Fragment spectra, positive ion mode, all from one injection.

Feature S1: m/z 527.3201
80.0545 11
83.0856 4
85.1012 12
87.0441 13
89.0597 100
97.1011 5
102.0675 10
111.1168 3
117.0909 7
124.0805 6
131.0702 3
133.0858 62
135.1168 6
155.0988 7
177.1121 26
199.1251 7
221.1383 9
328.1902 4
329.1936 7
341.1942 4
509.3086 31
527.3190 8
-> Tentative composition C31H44NO6+. What was isolated is the M+1 isotope of that ion. Eluted at 7.2 min.

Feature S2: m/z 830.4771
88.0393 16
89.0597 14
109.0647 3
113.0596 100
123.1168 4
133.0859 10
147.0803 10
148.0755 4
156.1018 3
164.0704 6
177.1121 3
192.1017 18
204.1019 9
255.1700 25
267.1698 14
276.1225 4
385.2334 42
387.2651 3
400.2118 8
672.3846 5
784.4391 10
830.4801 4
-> Low-mass fragments fit 133.0859 C6H13O3+, 113.0596 C6H9O2+, 89.0597 C4H9O2+, 88.0393 C3H6NO2+. Eluted at 6.4 min.

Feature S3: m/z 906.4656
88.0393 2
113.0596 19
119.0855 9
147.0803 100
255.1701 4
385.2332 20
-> Low-mass fragments fit 119.0855 C9H11+, 113.0596 C6H9O2+. Eluted at 6.5 min.

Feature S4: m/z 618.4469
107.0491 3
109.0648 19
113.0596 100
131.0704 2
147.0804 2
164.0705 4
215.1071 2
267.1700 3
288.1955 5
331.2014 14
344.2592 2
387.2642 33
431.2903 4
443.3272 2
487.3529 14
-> Formula candidates: C35H60N3O6+ (score 0.43, explains 100%). Low-mass fragments fit 113.0596 C6H9O2+, 109.0648 C7H9O+. Eluted at 6.4 min.

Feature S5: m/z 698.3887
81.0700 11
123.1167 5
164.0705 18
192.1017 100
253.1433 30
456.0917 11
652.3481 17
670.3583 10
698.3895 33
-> Formula candidates: C39H56NO10+ (score 0.55, explains 92%). If C39H56NO10+: fragment formulas: 670.3583 C37H52NO10+, 652.3481 C37H50NO9+, 253.1433 C14H21O4+, 192.1017 C11H14NO2+, 164.0705 C9H10NO2+, 123.1167 C9H15+, 81.0700 C6H9+. Mass differences fit C2H6O to 652.3481. Eluted at 6.8 min.

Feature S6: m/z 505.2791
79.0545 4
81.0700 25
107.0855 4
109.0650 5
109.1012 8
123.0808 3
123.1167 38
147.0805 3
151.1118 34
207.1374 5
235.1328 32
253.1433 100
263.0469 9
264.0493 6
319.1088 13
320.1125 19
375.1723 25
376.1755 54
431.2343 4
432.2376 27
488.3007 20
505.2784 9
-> Tentative composition C28H41O8+. Eluted at 6.5 min.
Peak formulas, by exact mass: 505.2784 = precursor; 253.1433 = C14H21O4+; 235.1328 = C14H19O3+; 207.1374 = C13H19O2+; 151.1118 = C10H15O+; 123.1167 = C9H15+; 109.1012 = C8H13+; 109.0650 = C7H9O+; 81.0700 = C6H9+; 79.0545 = C6H7+

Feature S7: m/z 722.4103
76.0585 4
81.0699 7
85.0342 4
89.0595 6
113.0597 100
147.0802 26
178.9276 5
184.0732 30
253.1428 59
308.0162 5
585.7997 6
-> Formula candidates: C38H60NO12+ (score 0.47, explains 80%). Low-mass fragments fit 113.0597 C6H9O2+, 89.0595 C4H9O2+, 81.0699 C6H9+. Eluted at 6.7 min.

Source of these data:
Source: Homo sapiens
MS platform: Q Exactive
Run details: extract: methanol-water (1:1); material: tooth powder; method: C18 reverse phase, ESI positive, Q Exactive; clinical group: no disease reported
Project: phase2 1000 teeth
